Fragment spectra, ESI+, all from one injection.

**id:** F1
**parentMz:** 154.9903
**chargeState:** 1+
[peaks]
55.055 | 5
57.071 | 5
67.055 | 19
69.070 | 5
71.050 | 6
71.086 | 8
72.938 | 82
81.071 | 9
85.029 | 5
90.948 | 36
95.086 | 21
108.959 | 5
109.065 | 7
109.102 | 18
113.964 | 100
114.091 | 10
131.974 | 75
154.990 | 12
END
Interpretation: Reads as inorganic or metal-containing ion. It comes off at 8.0 min.

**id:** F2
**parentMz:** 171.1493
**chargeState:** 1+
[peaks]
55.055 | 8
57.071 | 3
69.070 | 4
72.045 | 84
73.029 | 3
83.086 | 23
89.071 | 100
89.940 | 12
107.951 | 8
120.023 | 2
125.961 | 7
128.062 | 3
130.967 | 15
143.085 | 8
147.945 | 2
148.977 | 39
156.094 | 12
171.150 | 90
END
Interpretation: [M+H]+ of C9H18N2O; best candidate, uncertain: 3-Cyclohexyl-1,1-dimethylurea, CN(C)C(=O)NC1CCCCC1. It comes off at 8.0 min.
Ranked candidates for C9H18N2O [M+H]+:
- 0.55 3-Cyclohexyl-1,1-dimethylurea, CN(C)C(=O)NC1CCCCC1
- 0.45 none of these
Peaks:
- 55.055: C4H7+ loss of C5H12N2O
- 72.045: C3H6NO+ loss of C6H13N
- 83.086: C6H11+ loss of C3H8N2O
- 89.071: C3H9N2O+ loss of C6H10
- 171.150: precursor

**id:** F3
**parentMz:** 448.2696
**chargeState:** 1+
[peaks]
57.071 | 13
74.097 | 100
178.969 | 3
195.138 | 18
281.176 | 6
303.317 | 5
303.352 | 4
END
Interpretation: By mass alone: 74.097 C4H12N+, 57.071 C4H9+. No confident formula. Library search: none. It comes off at 8.0 min.

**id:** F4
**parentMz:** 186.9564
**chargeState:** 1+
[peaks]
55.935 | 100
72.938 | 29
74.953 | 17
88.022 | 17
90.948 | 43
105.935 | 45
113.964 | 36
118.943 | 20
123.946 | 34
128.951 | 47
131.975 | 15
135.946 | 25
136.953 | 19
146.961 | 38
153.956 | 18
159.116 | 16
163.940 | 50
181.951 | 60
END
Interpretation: Reads as inorganic or metal-containing ion. It comes off at 8.0 min.

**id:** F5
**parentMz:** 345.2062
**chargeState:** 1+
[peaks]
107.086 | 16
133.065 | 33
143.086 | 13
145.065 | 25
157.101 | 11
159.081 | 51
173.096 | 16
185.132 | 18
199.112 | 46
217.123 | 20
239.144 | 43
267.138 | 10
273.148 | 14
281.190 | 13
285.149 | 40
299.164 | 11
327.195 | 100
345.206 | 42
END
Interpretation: Likely formula C21H28O4 ([M+H]+, ion C21H29O4+). It comes off at 8.0 min.
Ranked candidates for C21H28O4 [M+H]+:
- 0.08 Methyl 15-hydroxy-7-oxodehydroabietate, COC(=O)C1(C)CCCC2(C)c3ccc(C(C)(C)O)cc3C(=O)CC12
- 0.07 CC(C)c1cc2c(cc1C(=O)O)C1(C)CCCC(C)(C(=O)O)C1CC2
- 0.04 CC12CCC3c4ccc(O)cc4CCC3C1C(CCC(=O)O)CC2O
- 0.03 CCC(C)(O)c1ccc2c(c1)C(=O)CC1C(C)(C(=O)O)CCCC21C (in silico)
- 0.78 none of these
Peaks:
- 107.086: C8H11+
- 133.065: C9H9O+
- 143.086: C11H11+
- 145.065: C10H9O+
- 157.101: C12H13+ loss of C9H16O4
- 159.081: C11H11O+ loss of C10H18O3
- 173.096: C12H13O+ loss of C9H16O3
- 199.112: C14H15O+ loss of C7H14O3
- 217.123: C14H17O2+ loss of C7H12O2
- 239.144: C17H19O+ loss of C4H10O3
- 285.149: C18H21O3+ loss of C3H8O
- 345.206: precursor

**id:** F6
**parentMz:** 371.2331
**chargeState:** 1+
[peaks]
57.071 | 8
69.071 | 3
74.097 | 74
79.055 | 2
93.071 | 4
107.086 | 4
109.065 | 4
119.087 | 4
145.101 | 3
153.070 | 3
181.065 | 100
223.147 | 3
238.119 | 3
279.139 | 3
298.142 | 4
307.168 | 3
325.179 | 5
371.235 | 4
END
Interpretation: Ion formula probably C22H31N2O3+. It comes off at 8.0 min.
Peaks:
- 57.071: C4H9+
- 74.097: C4H12N+
- 93.071: C7H9+
- 107.086: C8H11+
- 181.065: C13H9O+ loss of C9H22N2O2
- 371.235: precursor

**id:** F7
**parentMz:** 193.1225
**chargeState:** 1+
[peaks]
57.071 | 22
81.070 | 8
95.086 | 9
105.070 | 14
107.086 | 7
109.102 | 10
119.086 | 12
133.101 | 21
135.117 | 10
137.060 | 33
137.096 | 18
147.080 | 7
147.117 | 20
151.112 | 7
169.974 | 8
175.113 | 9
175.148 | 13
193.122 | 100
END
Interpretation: Likely formula C12H16O2 ([M+H]+, ion C12H17O2+). It comes off at 8.0 min.
Peaks:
- 57.071: C4H9+ loss of C8H8O2
- 81.070: C6H9+ loss of C6H8O2
- 95.086: C7H11+ loss of C5H6O2
- 105.070: C8H9+ loss of C4H8O2
- 107.086: C8H11+ loss of C4H6O2
- 109.102: C8H13+ loss of C4H4O2
- 119.086: C9H11+ loss of C3H6O2
- 133.101: C10H13+ loss of C2H4O2
- 135.117: C10H15+ loss of C2H2O2
- 137.060: C8H9O2+ loss of C4H8
- 137.096: C9H13O+ loss of C3H4O
- 147.080: C10H11O+ loss of C2H6O
- 147.117: C11H15+ loss of CH2O2
- 151.112: C10H15O+ loss of C2H2O
- 175.113: C12H15O+ loss of H2O
- 193.122: precursor

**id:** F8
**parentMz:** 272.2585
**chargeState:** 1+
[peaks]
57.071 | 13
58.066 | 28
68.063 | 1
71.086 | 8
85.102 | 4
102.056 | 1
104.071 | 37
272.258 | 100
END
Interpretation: Likely 2-(Dodecyldimethylammonio)acetate, CCCCCCCCCCCC[N+](C)(C)CC(=O)[O-] or a close isomer (C16H33NO2, [M+H]+). Class: Carboxylic acids and derivatives. It comes off at 8.1 min.
Ranked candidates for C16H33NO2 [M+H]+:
- 0.82 2-(Dodecyldimethylammonio)acetate, CCCCCCCCCCCC[N+](C)(C)CC(=O)[O-]
- 0.18 none of these
Peaks:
- 57.071: C4H9+
- 58.066: C3H8N+
- 71.086: C5H11+
- 85.102: C6H13+ loss of C10H21NO2
- 104.071: C4H10NO2+ loss of C12H24
- 272.258: precursor

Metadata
Source given for the study: environmental samples
MS platform: Q Exactive HF
Preparation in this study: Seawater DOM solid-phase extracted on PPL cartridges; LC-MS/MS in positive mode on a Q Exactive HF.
Sample metadata: material: seawater dissolved organic matter; method: LC-MS/MS positive mode, Q Exactive HF; extract: PPL solid-phase extraction; setting: incubation experiment E3
Title: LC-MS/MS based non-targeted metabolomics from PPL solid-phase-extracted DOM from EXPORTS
